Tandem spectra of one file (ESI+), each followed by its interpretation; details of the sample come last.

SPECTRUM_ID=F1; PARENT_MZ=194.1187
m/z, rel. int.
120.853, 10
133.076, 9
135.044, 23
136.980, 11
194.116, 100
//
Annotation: Ion formula C11H16NO2+; adduct and structure open. This scan alone may not settle the call. RT 10.5 min.

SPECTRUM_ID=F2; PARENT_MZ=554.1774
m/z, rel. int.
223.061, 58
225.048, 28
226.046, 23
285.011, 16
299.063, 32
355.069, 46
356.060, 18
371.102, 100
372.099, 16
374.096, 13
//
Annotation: Likely siloxane background ion. This scan alone may not settle the call. RT 10.6 min.

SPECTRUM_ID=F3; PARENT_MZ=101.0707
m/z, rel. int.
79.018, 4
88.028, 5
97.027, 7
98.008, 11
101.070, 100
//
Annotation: Tentative composition C4H9N2O+. This scan alone may not settle the call. RT 10.4 min.

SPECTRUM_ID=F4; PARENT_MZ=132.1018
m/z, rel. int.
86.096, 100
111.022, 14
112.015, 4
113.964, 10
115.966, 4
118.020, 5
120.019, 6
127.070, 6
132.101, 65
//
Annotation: Tentatively Leucine, CC(C)CC(N)C(=O)O or a related isomer (C6H13NO2, [M+H]+). This scan alone may not settle the call. RT 10.4 min.
Peak formulas, by exact mass: 86.096 C5H12N+ loss of CH2O2; 132.101 C6H14NO2+ (precursor)
Candidates for C6H13NO2 [M+H]+, with the chance of each: Leucine, CC(C)CC(N)C(=O)O: 0.53; Isoleucine, CCC(C)C(N)C(=O)O: 0.08; none of these: 0.39

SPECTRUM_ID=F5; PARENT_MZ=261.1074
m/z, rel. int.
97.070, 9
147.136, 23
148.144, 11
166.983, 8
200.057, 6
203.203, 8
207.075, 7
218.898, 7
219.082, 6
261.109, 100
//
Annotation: Precursor loses 3 H2O to 207.075. RT 10.6 min.

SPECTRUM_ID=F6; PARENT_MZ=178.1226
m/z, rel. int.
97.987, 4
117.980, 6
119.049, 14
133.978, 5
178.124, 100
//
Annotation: Tentative composition C11H16NO+. RT 10.5 min.

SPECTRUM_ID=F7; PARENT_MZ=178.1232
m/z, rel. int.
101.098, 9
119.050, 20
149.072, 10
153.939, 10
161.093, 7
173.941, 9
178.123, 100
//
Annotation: Ion formula C11H16NO+; adduct and structure open. This scan alone may not settle the call. RT 10.5 min.

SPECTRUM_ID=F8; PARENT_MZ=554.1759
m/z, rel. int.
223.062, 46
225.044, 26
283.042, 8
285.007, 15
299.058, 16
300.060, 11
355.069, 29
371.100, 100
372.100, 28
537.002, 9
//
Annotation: Likely siloxane background ion. This scan alone may not settle the call. RT 10.6 min.

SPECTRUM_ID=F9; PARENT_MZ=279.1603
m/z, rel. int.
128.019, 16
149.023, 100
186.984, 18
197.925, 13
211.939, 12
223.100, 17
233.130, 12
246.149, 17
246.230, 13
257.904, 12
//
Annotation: Ion formula C16H23O4+; adduct and structure open. This scan alone may not settle the call. Much of the strong signal is not assigned to this ion. RT 10.4 min.

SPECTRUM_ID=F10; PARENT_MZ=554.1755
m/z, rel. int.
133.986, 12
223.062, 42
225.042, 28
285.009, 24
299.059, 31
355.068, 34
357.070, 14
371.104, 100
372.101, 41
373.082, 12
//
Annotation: Likely siloxane background ion. This scan alone may not settle the call. RT 10.6 min.

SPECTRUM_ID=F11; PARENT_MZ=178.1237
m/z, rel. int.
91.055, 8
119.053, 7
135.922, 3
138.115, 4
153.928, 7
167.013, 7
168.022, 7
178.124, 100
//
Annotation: Ion formula C11H16NO+; adduct and structure open. This scan alone may not settle the call. RT 10.5 min.

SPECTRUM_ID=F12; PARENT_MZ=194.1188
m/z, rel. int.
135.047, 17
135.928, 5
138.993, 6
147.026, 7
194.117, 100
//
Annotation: Ion formula C11H16NO2+; adduct and structure open. This scan alone may not settle the call. RT 10.4 min.

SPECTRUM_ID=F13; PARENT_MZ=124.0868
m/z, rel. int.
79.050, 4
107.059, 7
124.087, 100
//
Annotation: Likely formula C6H9N3 ([M+H]+, ion C6H10N3+). This scan alone may not settle the call. RT 10.6 min.
Peak formulas, by exact mass: 107.059 C6H7N2+ loss of NH3; 124.087 C6H10N3+ (precursor)
Candidates for C6H9N3 [M+H]+, with the chance of each: benzene-1,3,5-triamine, Nc1cc(N)cc(N)c1: 0.31; benzene-1,2,4-triamine, Nc1ccc(N)c(N)c1: 0.19; benzene-1,2,3-triamine, Nc1cccc(N)c1N: 0.03; none of these: 0.47

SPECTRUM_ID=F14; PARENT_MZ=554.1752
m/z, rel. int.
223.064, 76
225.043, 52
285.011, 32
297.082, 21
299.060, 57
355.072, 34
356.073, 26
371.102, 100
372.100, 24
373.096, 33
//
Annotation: Likely siloxane background ion. RT 10.5 min.

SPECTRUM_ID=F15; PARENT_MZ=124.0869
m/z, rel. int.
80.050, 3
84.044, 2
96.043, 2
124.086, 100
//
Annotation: Likely formula C6H9N3 ([M+H]+, ion C6H10N3+). RT 10.6 min.

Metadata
Mass spectrometer: maXis
Run type: blank
Data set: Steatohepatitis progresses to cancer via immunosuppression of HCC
Keywords: HCC, NAFLD, NASH
MassIVE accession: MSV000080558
